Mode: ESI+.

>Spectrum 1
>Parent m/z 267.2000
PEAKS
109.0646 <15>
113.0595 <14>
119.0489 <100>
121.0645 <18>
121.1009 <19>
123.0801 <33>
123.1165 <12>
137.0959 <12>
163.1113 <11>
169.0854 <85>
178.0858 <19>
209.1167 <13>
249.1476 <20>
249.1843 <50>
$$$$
No confident match or formula. RT = 7.2 min

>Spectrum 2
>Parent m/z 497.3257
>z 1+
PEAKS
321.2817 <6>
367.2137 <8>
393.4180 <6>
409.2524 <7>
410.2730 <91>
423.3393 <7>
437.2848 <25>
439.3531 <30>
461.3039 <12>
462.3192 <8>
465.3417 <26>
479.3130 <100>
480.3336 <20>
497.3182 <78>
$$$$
Neutral losses: H2O to 479.3130, 2 H2O to 461.3039. RT = 9.7 min

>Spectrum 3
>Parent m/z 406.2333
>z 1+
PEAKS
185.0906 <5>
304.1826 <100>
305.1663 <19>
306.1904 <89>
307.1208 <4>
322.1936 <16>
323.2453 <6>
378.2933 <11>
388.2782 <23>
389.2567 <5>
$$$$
Ion formula C21H32N3O5+; adduct and structure open. A better scan would help confirm this. RT = 10.5 min

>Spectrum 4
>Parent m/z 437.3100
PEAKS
96.0806 <24> [C6H10N+]
98.9840 <7>
169.1330 <8> [C9H17N2O+]
308.1959 <100> [C16H26N3O3+]
374.2426 <51> [C21H32N3O3+ (C2H9NO lost)]
392.2531 <69> [C21H34N3O4+ (C2H7N lost)]
$$$$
Best ion formula, uncertain: C23H41N4O4+. (p = 0.54). RT = 12.0 min

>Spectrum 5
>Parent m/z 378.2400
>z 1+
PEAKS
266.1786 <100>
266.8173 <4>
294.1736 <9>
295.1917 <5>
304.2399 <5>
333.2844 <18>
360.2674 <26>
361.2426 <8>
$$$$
Formula candidates: C18H37NO5P+ 0.15. RT = 12.3 min

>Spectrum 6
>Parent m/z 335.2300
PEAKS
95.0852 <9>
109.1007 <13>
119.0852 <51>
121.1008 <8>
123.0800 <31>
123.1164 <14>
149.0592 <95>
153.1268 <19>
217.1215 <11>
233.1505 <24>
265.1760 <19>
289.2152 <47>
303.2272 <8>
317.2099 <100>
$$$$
Small ions: 123.1164 C9H15+, 121.1008 C9H13+, 119.0852 C9H11+, 109.1007 C8H13+, 95.0852 C7H11+. RT = 12.8 min

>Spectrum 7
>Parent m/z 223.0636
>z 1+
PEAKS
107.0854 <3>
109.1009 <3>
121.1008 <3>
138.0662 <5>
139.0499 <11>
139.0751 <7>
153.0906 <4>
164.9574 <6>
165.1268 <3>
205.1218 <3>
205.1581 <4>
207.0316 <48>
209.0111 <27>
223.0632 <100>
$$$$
Small ions: 107.0854 C8H11+. RT = 13.5 min

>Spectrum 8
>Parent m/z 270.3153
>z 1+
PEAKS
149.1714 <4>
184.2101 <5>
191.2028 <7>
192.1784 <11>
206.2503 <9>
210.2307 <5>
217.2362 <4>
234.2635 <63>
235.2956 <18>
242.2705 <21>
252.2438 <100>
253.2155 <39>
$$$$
Best ion formula, uncertain: C18H40N+. Some main peaks are unassigned, so the spectrum may be mixed. RT = 14.3 min

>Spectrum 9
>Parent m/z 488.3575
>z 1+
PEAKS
121.0645 <46> [C8H9O+]
133.0856 <100>
147.0800 <13> [C10H11O+]
149.0956 <5> [C10H13O+]
165.0905 <74> [C10H13O2+]
177.1116 <28>
209.1165 <31> [C12H17O3+]
233.1891 <30> [C16H25O+]
271.1532 <10> [C14H23O5+]
277.2156 <71>
315.1794 <9> [C16H27O6+]
321.2413 <8>
359.2055 <77> [C18H31O7+]
471.3306 <16> [C26H47O7+ (NH3 lost)]
$$$$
Tentatively CC(C)(C)CC(C)(C)c1ccc(OCCOCCOCCOCCOCCOCCO)cc1 or a related isomer (C26H46O7, [M+NH4]+). Class: Benzene and substituted derivatives. (p = 0.53). RT = 16.5 min.
Possible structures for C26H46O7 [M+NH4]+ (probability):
CC(C)(C)CC(C)(C)c1ccc(OCCOCCOCCOCCOCCOCCO)cc1 42%
other 58%

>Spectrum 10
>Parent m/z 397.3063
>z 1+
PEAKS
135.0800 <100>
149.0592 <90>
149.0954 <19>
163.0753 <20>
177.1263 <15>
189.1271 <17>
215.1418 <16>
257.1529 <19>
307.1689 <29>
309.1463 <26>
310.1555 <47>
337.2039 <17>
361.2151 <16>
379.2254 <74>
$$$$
No confident match or formula. RT = 16.6 min

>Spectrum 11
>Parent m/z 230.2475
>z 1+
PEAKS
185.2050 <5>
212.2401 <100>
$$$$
Best ion formula, uncertain: C14H32NO+. RT = 18.1 min

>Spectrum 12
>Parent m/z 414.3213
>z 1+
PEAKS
91.0541 <26> [C7H7+]
93.0698 <27> [C7H9+]
95.0855 <18> [C7H11+]
101.0598 <16> [C5H9O2+]
103.0751 <73> [C5H11O2+]
109.1008 <15> [C8H13+]
121.0644 <85> [C8H9O+]
123.0803 <21> [C8H11O+]
135.0802 <35> [C9H11O+]
165.0906 <60> [C10H13O2+]
182.1898 <14> [C12H24N+]
233.1896 <32>
326.9642 <17>
344.9757 <100>
$$$$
Best ion formula, uncertain: C23H44NO5+. A better scan would help confirm this. (p = 0.85). RT = 18.7 min

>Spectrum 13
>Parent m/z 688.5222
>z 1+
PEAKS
97.1010 <5> [C7H13+]
117.0908 <13> [C6H13O2+]
131.0700 <4> [C6H11O3+]
133.0856 <100> [C6H13O3+]
177.1116 <27> [C8H17O4+]
$$$$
Tentatively CCCCCCCCCCCCOCCOCCOCCOCCOCCOCCOCCOCCOCCOCCOCCO or a related isomer (C34H70O12, [M+NH4]+). (p = 0.53). RT = 18.7 min.
Possible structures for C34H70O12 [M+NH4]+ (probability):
CCCCCCCCCCCCOCCOCCOCCOCCOCCOCCOCCOCCOCCOCCOCCO 40%
other 60%

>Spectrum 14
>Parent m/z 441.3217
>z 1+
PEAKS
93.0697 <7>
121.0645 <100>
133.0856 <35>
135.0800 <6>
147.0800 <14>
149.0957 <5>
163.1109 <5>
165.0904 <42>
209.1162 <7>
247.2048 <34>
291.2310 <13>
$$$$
Formula candidates: C25H45O6+ 0.31. Small ions: 93.0697 C7H9+. RT = 18.8 min

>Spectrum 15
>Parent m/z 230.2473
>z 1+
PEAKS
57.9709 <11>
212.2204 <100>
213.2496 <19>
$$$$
Ion formula C14H32NO+; adduct and structure open. RT = 19.2 min

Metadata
Organism: Homo sapiens
MS platform: LTQ Orbitrap Velos
Method: lipidomics LC-MS/MS, HSST3 column, positive mode
Time: 12 h
Treatment: mock infection (control)
Material: primary lung fibroblasts
Study: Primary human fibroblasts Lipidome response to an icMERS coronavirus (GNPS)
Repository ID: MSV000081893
